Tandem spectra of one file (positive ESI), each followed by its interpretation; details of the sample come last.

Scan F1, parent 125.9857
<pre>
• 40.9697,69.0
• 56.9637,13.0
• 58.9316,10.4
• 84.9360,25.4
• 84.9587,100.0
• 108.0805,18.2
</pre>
Likely inorganic or metal-containing ion. tR 6.3 min.

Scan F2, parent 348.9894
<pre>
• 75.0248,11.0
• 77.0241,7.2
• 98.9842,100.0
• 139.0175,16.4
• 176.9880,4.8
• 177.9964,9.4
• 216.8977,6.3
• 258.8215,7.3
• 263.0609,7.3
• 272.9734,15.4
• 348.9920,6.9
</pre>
Best ion formula, uncertain: C9H18Cl3NaO4P+. tR 6.4 min.

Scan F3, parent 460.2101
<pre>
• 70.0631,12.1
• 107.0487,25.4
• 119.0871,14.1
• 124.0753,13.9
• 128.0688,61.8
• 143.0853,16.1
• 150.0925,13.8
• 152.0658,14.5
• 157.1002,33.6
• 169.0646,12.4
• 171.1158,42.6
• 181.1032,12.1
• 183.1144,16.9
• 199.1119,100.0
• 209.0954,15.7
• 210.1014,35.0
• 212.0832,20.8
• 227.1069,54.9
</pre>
Best ion formula, uncertain: C28H30NO5+. Another ion of the same compound would help confirm this. tR 6.0 min.
Fragment ions: 227.1069 = C15H15O2+; 212.0832 = C14H12O2+•; 209.0954 = C15H13O+; 199.1119 = C14H15O+; 171.1158 = C13H15+; 169.0646 = C12H9O+; 157.1002 = C12H13+; 143.0853 = C11H11+; 124.0753 = C7H10NO+; 107.0487 = C7H7O+

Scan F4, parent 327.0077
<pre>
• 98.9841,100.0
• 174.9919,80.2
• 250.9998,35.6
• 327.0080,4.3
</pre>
Best ion formula, uncertain: C9H19Cl3O4P+. tR 6.4 min.
Possible structures for C9H18Cl3O4P [M+H]+ (probability): Tris(2-chloropropyl) phosphate, CC(Cl)COP(=O)(OCC(C)Cl)OCC(C)Cl: 0.39; Tris(1-chloro-2-propyl)phosphate, CC(CCl)OP(=O)(OC(C)CCl)OC(C)CCl: 0.17; bis(1-chloropropan-2-yl) 2-chloropropyl phosphate, CC(Cl)COP(=O)(OC(C)CCl)OC(C)CCl: 0.06; 1-chloropropan-2-yl bis(2-chloropropyl) phosphate, CC(Cl)COP(=O)(OCC(C)Cl)OC(C)CCl: 0.04; Tris(3-chloropropyl) phosphate, O=P(OCCCCl)(OCCCCl)OCCCCl: 0.04; none of these: 0.30

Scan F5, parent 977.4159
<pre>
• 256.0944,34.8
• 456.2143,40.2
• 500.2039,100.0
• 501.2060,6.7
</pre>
Best ion formula, uncertain: C56H62N2NaO12+. tR 6.0 min.
Fragment ions: 256.0944 = C13H15NNaO3+

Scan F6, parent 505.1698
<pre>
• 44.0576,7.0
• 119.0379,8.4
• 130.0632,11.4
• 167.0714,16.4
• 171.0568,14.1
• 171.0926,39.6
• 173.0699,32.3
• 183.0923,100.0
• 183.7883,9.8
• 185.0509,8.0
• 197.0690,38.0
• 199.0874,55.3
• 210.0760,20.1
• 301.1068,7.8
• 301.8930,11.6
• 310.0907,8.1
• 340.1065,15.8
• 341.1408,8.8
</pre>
C26H25N4O7+; most likely C26H24N4O7 as [M+H]+. No structure assigned. Class: Carboxylic acids and derivatives. tR 6.5 min.
Possible structures for C26H24N4O7 [M+H]+ (probability): Tryptoquialanine B, CC(=O)OC(C)c1nc2ccccc2c(=O)n1C1CC2(OC1=O)c1ccccc1N1C(=O)C(C)N(O)C12: 0.18; CC(=O)ON1C(C)C(=O)N2c3ccccc3C3(CC(n4c(C(C)O)nc5ccccc5c4=O)C(=O)O3)C21 (in silico): 0.08; none of these: 0.74
Fragment ions: 340.1065 = C21H14N3O2+; 310.0907 = C14H16NO7+; 210.0760 = C10H12NO4+; 199.0874 = C12H11N2O+; 197.0690 = C9H11NO4+•; 183.0923 = C12H11N2+; 173.0699 = C10H9N2O+

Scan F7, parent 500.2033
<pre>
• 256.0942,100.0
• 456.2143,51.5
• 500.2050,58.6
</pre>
Best ion formula, uncertain: C28H31NNaO6+. Another ion of the same compound would help confirm this. tR 5.8 min.
Fragment ions: 500.2050 = C28H31NNaO6+ precursor; 456.2143 = C27H31NNaO4+; 256.0942 = C13H15NNaO3+

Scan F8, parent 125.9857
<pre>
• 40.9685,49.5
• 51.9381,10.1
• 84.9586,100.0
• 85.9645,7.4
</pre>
Likely inorganic or metal-containing ion. tR 7.1 min.

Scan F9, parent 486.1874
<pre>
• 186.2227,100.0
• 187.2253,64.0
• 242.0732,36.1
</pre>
Ion formula C27H29NNaO6+; adduct and structure open. Another ion of the same compound would help confirm this. tR 5.6 min.

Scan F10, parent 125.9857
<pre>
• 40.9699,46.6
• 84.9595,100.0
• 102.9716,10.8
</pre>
Likely inorganic or metal-containing ion. This scan alone may not settle the call. tR 5.7 min.

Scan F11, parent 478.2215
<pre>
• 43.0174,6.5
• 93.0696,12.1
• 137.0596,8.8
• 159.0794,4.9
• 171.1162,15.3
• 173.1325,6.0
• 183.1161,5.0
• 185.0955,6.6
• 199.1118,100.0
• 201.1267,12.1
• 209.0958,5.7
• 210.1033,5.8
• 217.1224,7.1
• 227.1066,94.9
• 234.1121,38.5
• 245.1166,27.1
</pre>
Best ion formula, uncertain: C28H32NO6+. tR 5.8 min.
Fragment ions: 245.1166 = C15H17O3+; 234.1121 = C13H16NO3+; 227.1066 = C15H15O2+; 217.1224 = C14H17O2+; 209.0958 = C15H13O+; 201.1267 = C14H17O+; 199.1118 = C14H15O+; 185.0955 = C13H13O+; 183.1161 = C14H15+; 173.1325 = C13H17+; 171.1162 = C13H15+; 159.0794 = C11H11O+; 137.0596 = C8H9O2+; 93.0696 = C7H9+; 43.0174 = C2H3O+

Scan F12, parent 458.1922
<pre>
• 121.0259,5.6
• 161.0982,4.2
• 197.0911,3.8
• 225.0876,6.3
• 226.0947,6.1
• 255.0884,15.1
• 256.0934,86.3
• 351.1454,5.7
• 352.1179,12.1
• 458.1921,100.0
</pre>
Best ion formula, uncertain: C26H29NNaO5+. Another ion of the same compound would help confirm this. tR 5.9 min.
Fragment ions: 458.1921 = C26H29NNaO5+ precursor; 352.1179 = C20H18NO5+; 256.0934 = C13H15NNaO3+; 255.0884 = C15H13NO3+•; 225.0876 = C13H14NaO2+; 121.0259 = C5H6NaO2+

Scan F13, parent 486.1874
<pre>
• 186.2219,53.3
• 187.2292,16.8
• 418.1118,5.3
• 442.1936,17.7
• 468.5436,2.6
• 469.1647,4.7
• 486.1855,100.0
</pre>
Best ion formula, uncertain: C27H29NNaO6+. Another ion of the same compound would help confirm this. tR 5.6 min.

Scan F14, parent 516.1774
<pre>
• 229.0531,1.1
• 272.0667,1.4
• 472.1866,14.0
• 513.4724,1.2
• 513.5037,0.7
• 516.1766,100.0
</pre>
Best ion formula, uncertain: C28H31KNO6+. Another ion of the same compound would help confirm this. tR 6.0 min.
Fragment ions: 516.1766 = C28H31KNO6+ precursor; 472.1866 = C27H31KNO4+; 272.0667 = C13H15KNO3+

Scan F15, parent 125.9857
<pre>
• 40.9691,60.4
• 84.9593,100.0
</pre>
Likely inorganic or metal-containing ion. This scan alone may not settle the call. tR 7.2 min.

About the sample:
Organism or sample type: Penicillium atrosanguineum
Instrument: 6545 Q-TOF LC/MS
Study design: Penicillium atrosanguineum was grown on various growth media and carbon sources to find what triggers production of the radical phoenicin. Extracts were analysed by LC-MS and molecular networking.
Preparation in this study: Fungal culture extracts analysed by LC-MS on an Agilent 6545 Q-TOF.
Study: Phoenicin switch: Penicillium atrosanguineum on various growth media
Tags: Penicillium, atrosanguineum, carbon-sources
